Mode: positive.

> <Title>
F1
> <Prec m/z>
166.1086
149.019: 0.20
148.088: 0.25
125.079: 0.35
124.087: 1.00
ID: Best ion formula, uncertain: C7H12N5+. A better scan would help confirm this. Estimated probability 0.69. It comes off at 9.3 min.
Assigned peaks: 124.087 = C6H10N3+ (CH2N2 lost)

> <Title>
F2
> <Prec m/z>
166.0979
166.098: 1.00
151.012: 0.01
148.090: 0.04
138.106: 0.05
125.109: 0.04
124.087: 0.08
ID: Best ion formula, uncertain: C8H12N3O+. A better scan would help confirm this. It comes off at 9.5 min.

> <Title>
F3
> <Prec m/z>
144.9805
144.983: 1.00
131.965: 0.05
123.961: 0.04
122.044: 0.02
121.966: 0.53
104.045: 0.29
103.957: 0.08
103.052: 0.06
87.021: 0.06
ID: Best ion formula, uncertain: C2H7ClO3P+. A better scan would help confirm this. It comes off at 9.6 min.

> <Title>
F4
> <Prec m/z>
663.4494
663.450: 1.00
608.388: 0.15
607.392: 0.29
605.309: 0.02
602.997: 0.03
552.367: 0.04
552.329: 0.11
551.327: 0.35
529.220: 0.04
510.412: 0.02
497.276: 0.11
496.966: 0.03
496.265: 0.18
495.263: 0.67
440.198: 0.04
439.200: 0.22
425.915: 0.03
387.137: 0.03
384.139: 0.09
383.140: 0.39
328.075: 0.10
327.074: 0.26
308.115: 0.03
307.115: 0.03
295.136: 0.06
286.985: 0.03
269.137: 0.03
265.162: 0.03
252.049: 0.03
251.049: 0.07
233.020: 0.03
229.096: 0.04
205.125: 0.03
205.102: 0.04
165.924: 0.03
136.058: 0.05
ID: Ion C42H64O4P+, likely [M+H]+ of C42H63O4P; structure open. A better scan would help confirm this. Estimated probability 0.78. It comes off at 9.8 min.
Chance of each structure for C42H63O4P [M+H]+: Tris(2,4-di-tert-butylphenyl)phosphate, CC(C)(C)c1ccc(OP(=O)(Oc2ccc(C(C)(C)C)cc2C(C)(C)C)Oc2ccc(C(C)(C)C)cc2C(C)(C)C)c(C(C)(C)C)c1, p=12% | something else, p=88%
Assigned peaks: 205.102 = C16H13+ | 383.140 = C22H24O4P+ | 439.200 = C26H32O4P+ | 495.263 = C30H40O4P+ | 551.327 = C34H48O4P+ | 607.392 = C38H56O4P+ (C4H8 lost) | 663.450 = C42H64O4P+ (precursor)

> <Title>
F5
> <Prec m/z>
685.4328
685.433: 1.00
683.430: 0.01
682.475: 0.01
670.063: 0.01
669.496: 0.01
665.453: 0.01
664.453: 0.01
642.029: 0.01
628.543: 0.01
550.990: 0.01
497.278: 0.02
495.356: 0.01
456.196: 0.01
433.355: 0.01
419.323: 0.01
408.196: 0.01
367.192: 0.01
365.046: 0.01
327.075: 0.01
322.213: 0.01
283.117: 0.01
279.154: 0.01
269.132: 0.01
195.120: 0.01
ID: Ion formula C42H63NaO4P+; adduct and structure open. Another ion of the same compound would help confirm this. It comes off at 9.8 min.

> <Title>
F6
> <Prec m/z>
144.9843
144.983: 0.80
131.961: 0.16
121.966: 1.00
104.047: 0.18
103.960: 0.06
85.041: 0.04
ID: Best ion formula, uncertain: C5H2N2NaS+. Some main peaks are unassigned, so the spectrum may be mixed. It comes off at 9.9 min.

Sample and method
Source: Homo sapiens
MS platform: maXis
Study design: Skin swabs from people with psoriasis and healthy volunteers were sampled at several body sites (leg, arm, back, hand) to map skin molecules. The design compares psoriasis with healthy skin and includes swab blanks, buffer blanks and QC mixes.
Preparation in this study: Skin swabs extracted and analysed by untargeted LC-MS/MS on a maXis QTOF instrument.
Clinical group: healthy
Material: skin swab
Title: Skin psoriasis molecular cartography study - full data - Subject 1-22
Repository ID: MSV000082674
